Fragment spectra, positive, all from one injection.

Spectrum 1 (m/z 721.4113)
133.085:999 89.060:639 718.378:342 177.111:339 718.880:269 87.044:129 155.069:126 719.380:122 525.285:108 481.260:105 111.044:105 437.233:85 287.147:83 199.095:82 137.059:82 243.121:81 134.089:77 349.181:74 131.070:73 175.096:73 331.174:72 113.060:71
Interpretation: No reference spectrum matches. No formula scored well. Fragments with one fitting formula: 89.060 C4H9O2+, 87.044 C4H7O2+. Possible markers: 89.060 (polyethylene glycol unit). RT 4.5 min.

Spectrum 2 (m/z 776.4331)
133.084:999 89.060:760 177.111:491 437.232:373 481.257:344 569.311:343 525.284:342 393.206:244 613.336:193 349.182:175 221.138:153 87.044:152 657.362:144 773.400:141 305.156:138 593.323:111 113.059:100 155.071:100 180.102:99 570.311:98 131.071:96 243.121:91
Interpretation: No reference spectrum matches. No formula scored well. Fragments with one fitting formula: 89.060 C4H9O2+, 87.044 C4H7O2+. Possible markers: 89.060 (polyethylene glycol unit). RT 4.6 min.

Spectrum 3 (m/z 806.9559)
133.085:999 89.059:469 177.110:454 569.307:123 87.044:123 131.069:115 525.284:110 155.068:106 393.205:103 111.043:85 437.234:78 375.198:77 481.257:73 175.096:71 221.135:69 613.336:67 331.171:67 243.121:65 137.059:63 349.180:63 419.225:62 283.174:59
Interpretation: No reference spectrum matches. No formula scored well. Fragments with one fitting formula: 89.059 C4H9O2+, 87.044 C4H7O2+. Possible markers: 89.059 (polyethylene glycol unit). RT 4.6 min.

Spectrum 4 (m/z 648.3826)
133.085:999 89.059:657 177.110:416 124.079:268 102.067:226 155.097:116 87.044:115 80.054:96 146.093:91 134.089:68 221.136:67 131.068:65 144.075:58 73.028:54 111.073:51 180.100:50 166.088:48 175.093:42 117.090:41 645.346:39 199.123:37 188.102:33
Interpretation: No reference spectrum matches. No formula scored well. Fragments with one fitting formula: 144.075 C5H10N3O2+, 89.059 C4H9O2+, 87.044 C4H7O2+, 73.028 C3H5O2+. Possible markers: 89.059 (polyethylene glycol unit). RT 4.7 min.

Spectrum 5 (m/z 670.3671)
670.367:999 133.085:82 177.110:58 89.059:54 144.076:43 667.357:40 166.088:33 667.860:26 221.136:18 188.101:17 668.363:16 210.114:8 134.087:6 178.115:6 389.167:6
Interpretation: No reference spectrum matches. No formula scored well. Fragments with one fitting formula: 144.076 C5H10N3O2+, 89.059 C4H9O2+. Possible markers: 89.059 (polyethylene glycol unit). RT 4.7 min.

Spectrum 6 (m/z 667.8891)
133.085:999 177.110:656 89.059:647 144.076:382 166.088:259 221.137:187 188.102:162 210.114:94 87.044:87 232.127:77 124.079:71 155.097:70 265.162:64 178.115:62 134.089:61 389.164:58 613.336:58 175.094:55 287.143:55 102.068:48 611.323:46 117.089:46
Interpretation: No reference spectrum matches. No formula scored well. Fragments with one fitting formula: 144.076 C5H10N3O2+, 89.059 C4H9O2+, 87.044 C4H7O2+. Possible markers: 89.059 (polyethylene glycol unit). RT 4.7 min.

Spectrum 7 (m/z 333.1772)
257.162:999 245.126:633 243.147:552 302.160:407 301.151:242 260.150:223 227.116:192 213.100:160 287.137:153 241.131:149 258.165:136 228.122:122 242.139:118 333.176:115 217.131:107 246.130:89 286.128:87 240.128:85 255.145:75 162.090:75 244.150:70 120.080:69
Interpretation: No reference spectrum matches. No formula scored well. Mass differences fit CH4O to 301.151, C2H6O to 287.137. RT 4.7 min.

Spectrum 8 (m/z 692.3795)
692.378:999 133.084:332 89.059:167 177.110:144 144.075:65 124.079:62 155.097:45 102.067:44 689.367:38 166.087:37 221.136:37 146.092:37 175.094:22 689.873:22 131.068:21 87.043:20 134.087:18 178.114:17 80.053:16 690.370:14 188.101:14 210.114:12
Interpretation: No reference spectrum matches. No formula scored well. Fragments with one fitting formula: 89.059 C4H9O2+, 87.043 C4H7O2+. Possible markers: 89.059 (polyethylene glycol unit). RT 4.7 min.

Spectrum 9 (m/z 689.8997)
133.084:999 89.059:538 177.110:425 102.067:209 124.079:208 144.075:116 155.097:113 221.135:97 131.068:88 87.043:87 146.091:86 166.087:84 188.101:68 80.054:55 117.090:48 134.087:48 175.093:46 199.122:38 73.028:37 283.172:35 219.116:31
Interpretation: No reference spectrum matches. No formula scored well. Fragments with one fitting formula: 146.091 C5H12N3O2+, 89.059 C4H9O2+, 87.043 C4H7O2+. Possible markers: 89.059 (polyethylene glycol unit). RT 4.7 min.

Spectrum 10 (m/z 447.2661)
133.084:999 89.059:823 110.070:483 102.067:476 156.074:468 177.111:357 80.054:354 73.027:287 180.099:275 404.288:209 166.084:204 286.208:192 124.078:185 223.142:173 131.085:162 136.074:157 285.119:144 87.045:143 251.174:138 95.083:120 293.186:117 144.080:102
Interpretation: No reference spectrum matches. No formula scored well. Fragments with one fitting formula: 89.059 C4H9O2+, 87.045 C4H7O2+, 73.027 C3H5O2+. Possible markers: 89.059 (polyethylene glycol unit). RT 4.7 min.

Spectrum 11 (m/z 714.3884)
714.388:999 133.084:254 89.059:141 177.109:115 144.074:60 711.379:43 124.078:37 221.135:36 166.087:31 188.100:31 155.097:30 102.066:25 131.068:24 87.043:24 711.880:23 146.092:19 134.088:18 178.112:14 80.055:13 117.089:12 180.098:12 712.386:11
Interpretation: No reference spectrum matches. No formula scored well. Fragments with one fitting formula: 146.092 C5H12N3O2+, 89.059 C4H9O2+, 87.043 C4H7O2+. Possible markers: 89.059 (polyethylene glycol unit). RT 4.8 min.

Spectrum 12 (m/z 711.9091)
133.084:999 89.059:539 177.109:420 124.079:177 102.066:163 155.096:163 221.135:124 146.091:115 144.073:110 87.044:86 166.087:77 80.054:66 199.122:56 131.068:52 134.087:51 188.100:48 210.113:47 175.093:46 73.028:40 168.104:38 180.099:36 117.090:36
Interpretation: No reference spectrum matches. No formula scored well. Fragments with one fitting formula: 89.059 C4H9O2+, 87.044 C4H7O2+. Possible markers: 89.059 (polyethylene glycol unit). RT 4.8 min.

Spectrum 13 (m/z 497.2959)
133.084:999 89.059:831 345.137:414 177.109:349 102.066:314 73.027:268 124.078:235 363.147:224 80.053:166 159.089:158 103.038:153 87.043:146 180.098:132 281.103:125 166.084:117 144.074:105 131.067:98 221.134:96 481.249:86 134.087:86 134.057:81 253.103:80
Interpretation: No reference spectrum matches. No formula scored well. Fragments with one fitting formula: 103.038 C4H7O3+, 89.059 C4H9O2+, 87.043 C4H7O2+, 73.027 C3H5O2+. Possible markers: 89.059 (polyethylene glycol unit). RT 4.8 min.

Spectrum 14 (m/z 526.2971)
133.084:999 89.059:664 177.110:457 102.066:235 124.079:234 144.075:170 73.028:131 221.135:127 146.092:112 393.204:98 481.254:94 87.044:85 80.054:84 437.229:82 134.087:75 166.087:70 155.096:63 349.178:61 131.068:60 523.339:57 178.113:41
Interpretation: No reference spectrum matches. No formula scored well. Fragments with one fitting formula: 89.059 C4H9O2+, 87.044 C4H7O2+, 73.028 C3H5O2+. Possible markers: 89.059 (polyethylene glycol unit). RT 4.8 min.

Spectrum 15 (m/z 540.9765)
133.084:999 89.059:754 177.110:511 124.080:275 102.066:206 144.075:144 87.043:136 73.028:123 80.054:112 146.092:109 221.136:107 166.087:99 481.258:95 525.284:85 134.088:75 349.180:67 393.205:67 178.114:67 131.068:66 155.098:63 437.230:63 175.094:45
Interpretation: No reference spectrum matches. No formula scored well. Fragments with one fitting formula: 89.059 C4H9O2+, 87.043 C4H7O2+, 73.028 C3H5O2+. Possible markers: 89.059 (polyethylene glycol unit). RT 4.9 min.

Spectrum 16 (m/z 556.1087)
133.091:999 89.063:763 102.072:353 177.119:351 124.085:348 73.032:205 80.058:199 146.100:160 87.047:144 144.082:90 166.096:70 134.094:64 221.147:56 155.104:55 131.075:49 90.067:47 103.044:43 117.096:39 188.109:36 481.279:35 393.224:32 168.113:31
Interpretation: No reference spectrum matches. No formula scored well. RT 5.2 min.

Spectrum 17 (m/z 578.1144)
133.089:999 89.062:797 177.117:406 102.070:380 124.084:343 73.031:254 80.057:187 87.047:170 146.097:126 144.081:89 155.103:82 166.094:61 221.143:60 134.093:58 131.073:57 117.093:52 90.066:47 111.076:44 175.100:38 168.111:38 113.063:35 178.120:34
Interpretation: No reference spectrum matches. No formula scored well. Fragments with one fitting formula: 146.097 C10H12N+, 144.081 C10H10N+. RT 5.2 min.

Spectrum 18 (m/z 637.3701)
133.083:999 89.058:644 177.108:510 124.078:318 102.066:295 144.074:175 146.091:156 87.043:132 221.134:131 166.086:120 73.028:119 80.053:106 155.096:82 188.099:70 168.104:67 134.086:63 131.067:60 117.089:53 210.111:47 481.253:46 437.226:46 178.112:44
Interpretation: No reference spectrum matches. No formula scored well. Fragments with one fitting formula: 87.043 C4H7O2+, 73.028 C3H5O2+. RT 5.2 min.

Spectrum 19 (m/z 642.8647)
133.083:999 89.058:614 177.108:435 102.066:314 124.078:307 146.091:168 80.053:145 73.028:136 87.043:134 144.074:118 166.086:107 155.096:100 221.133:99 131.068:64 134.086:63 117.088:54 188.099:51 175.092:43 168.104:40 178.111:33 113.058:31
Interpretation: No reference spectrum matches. No formula scored well. Fragments with one fitting formula: 87.043 C4H7O2+, 73.028 C3H5O2+. RT 5.2 min.

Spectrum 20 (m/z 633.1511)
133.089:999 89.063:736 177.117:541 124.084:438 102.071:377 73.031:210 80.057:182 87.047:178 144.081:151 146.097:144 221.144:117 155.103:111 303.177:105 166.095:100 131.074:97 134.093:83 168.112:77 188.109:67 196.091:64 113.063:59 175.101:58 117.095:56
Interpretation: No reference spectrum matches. No formula scored well. Fragments with one fitting formula: 146.097 C10H12N+, 144.081 C10H10N+. RT 5.3 min.

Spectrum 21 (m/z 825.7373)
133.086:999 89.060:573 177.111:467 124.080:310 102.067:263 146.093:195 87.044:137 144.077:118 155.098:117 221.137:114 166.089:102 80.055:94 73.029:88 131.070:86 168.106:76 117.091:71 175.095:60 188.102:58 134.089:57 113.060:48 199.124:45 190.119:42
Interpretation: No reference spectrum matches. No formula scored well. Fragments with one fitting formula: 89.060 C4H9O2+, 87.044 C4H7O2+, 73.029 C3H5O2+. Possible markers: 89.060 (polyethylene glycol unit). RT 5.4 min.

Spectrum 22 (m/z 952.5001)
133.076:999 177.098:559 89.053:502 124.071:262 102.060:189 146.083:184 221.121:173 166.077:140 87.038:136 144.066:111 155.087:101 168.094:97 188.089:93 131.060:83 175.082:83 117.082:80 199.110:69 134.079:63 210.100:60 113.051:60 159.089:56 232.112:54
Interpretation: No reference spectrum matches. No formula scored well. Fragments with one fitting formula: 144.066 C6H10NO3+, 133.076 C8H9N2+. RT 5.5 min.

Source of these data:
Source: Homo sapiens
MS platform: maXis
Method: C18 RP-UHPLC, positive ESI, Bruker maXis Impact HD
Material: feces (swab extract)
Extract: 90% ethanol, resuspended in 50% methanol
Dataset: feeding study
